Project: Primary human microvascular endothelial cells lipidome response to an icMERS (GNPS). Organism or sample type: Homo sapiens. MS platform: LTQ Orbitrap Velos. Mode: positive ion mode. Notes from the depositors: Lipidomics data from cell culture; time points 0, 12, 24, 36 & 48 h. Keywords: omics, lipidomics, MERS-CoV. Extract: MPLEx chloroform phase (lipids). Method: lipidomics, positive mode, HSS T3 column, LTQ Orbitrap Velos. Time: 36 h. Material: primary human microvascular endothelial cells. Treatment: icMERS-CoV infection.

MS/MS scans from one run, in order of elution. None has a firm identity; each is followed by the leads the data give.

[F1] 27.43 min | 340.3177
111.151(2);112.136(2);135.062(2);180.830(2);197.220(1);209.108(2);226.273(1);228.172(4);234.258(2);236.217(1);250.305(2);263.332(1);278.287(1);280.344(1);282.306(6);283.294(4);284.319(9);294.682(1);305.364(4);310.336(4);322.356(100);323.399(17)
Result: Composition C21H42NO2+; not identified further. This scan alone may not settle the call.

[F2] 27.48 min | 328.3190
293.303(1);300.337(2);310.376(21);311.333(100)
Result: Composition C20H42NO2+; not identified further. Much of the strong signal is not assigned to this ion.

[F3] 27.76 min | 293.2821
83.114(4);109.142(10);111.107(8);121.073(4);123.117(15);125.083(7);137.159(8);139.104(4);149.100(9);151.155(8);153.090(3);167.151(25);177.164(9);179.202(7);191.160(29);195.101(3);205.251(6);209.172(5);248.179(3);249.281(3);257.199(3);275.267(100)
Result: Composition C20H37O+; not identified further. This scan alone may not settle the call.

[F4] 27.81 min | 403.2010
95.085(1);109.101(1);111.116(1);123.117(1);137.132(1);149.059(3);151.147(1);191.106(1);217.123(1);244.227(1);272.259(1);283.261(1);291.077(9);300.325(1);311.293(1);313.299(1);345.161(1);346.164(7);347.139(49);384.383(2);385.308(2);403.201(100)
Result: Ion formula probably C23H32O4P+. (p = 0.67).
Annotated peaks: 291.077 C15H16O4P+; 347.139 C19H24O4P+; 403.201 C23H32O4P+ (precursor)
Possible structures for C23H31O4P [M+H]+ (probability): Cc1cc2c(c(C(C)(C)C)c1)OP(=O)(O)Oc1c(cc(C)cc1C(C)(C)C)C2: 46%; none of these: 54%

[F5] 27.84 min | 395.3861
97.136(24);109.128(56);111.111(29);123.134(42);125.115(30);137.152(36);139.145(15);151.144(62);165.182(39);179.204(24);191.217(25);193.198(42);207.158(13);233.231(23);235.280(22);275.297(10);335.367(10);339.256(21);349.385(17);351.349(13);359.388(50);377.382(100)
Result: Composition C26H51O2+; not identified further. This scan alone may not settle the call. Much of the strong signal is not assigned to this ion.

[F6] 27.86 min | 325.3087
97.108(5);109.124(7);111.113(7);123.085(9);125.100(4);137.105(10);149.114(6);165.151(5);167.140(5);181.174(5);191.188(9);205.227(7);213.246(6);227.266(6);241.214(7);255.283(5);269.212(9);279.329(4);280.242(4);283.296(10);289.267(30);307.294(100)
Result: Composition C21H41O2+; not identified further. This scan alone may not settle the call.

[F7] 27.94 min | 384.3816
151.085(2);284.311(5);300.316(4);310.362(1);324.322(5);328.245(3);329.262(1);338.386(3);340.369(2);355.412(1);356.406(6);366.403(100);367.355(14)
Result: Ion formula probably C24H50NO2+. This scan alone may not settle the call. Much of the strong signal is not assigned to this ion.

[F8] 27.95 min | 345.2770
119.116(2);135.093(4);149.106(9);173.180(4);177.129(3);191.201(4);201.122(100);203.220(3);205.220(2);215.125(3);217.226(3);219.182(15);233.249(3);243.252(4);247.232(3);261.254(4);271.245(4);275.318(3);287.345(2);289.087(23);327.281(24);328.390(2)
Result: Composition C23H37O2+; not identified further. This scan alone may not settle the call.

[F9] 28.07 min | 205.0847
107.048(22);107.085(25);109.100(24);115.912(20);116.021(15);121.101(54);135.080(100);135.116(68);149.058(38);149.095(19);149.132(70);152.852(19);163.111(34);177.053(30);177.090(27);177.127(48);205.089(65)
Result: Ion formula probably C12H13O3+.

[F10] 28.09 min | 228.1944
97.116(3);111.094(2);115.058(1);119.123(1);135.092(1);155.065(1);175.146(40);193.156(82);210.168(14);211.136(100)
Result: Ion formula probably C13H26NO2+. Much of the strong signal is not assigned to this ion.

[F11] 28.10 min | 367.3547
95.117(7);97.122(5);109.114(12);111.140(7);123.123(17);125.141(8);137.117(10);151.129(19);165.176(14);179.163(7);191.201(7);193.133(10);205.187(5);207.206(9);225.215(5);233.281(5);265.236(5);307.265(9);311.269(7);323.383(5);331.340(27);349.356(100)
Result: Ion formula probably C24H47O2+. Much of the strong signal is not assigned to this ion.

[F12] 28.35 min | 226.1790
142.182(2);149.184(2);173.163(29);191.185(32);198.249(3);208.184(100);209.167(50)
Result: Ion formula probably C13H24NO2+. This scan alone may not settle the call. Much of the strong signal is not assigned to this ion.

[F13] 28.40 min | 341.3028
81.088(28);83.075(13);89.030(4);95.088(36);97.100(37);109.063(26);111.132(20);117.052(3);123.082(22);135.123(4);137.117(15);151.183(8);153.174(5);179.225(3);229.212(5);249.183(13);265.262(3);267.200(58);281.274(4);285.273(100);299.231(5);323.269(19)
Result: Ion formula probably C21H41O3+. This scan alone may not settle the call.

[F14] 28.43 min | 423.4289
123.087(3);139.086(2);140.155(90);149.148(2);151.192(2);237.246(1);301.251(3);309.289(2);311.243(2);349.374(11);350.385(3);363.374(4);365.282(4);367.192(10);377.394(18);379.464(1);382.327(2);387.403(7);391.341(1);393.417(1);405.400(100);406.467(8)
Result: Composition C27H55N2O+; not identified further. This scan alone may not settle the call.

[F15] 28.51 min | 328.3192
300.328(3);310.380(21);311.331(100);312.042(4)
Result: Composition C20H42NO2+; not identified further. Much of the strong signal is not assigned to this ion.
